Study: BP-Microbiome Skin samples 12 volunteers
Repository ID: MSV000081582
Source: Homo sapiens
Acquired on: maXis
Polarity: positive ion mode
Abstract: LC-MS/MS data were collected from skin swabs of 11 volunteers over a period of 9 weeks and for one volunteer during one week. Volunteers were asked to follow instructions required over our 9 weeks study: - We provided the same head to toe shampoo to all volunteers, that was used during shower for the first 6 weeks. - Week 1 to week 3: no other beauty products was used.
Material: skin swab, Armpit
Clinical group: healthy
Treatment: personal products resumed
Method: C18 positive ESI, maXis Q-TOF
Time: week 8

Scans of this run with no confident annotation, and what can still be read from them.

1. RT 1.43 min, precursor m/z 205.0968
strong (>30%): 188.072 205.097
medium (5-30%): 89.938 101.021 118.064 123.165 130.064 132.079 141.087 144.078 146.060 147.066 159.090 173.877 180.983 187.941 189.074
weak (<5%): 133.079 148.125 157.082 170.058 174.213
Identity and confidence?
Likely Tryptophan, NC(Cc1c[nH]c2ccccc12)C(=O)O (C11H12N2O2, [M+H]+). This scan alone may not settle the call. Confidence 0.87.
Ranked candidates for C11H12N2O2 [M+H]+: Tryptophan, NC(Cc1c[nH]c2ccccc12)C(=O)O, p=0.87 | other, p=0.13
Fragment ions: 205.097 C11H13N2O2+ precursor | 188.072 C11H10NO2+ | 170.058 C11H8NO+ | 146.060 C9H8NO+ | 132.079 C9H10N+ from *Cc1c[nH]c2ccccc12 | 130.064 C9H8N+ indolylmethyl (quinolinium) | 118.064 C8H8N+ from *c1c[nH]c2ccccc12

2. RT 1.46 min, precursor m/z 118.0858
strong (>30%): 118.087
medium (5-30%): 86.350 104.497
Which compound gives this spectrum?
Ion formula probably C5H12NO2+. This scan alone may not settle the call.

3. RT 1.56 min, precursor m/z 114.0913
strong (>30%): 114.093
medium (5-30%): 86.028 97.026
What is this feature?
Ion formula probably C6H12NO+. This scan alone may not settle the call.

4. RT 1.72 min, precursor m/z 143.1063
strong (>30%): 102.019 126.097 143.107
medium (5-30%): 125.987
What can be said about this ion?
The ion is C8H15O2+. This scan alone may not settle the call.

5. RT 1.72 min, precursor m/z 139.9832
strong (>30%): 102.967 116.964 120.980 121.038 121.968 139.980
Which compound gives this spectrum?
Likely inorganic or metal-containing ion. Confidence 0.80.

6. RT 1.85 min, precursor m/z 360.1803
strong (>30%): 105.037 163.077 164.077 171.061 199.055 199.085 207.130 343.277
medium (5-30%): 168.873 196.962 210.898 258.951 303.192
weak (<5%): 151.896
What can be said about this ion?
Ion formula probably C20H26NO5+. This scan alone may not settle the call. Much of the strong signal is not assigned to this ion.

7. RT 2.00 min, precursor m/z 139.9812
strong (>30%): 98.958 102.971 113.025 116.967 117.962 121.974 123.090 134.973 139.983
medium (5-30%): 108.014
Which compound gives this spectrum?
Likely inorganic or metal-containing ion. This scan alone may not settle the call. Confidence 0.64.

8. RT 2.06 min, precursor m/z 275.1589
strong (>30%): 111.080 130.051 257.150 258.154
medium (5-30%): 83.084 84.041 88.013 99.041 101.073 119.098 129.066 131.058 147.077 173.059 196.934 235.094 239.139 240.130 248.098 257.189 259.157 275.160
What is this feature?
Ion formula probably C12H23N2O5+. This scan alone may not settle the call. Confidence 0.81.
Ranked candidates: 2-[[(E)-hept-2-enoyl]amino]pentanedioic acid, CCCCC=CC(=O)NC(CCC(=O)O)C(=O)O as [M+NH4]+, p=0.11 | N(2)-(3-hydroxy-3-methylhexanoyl)-glutamine, CCCC(C)(O)CC(=O)NC(CCC(N)=O)C(=O)O as [M+H]+, p=0.06 | other, p=0.83
Fragment ions: 275.160 C12H23N2O5+ precursor | 257.150 C12H21N2O4+ | 239.139 C12H19N2O3+ | 147.077 C5H11N2O3+ | 130.051 C5H8NO3+ | 129.066 C5H9N2O2+ | 111.080 C7H11O+
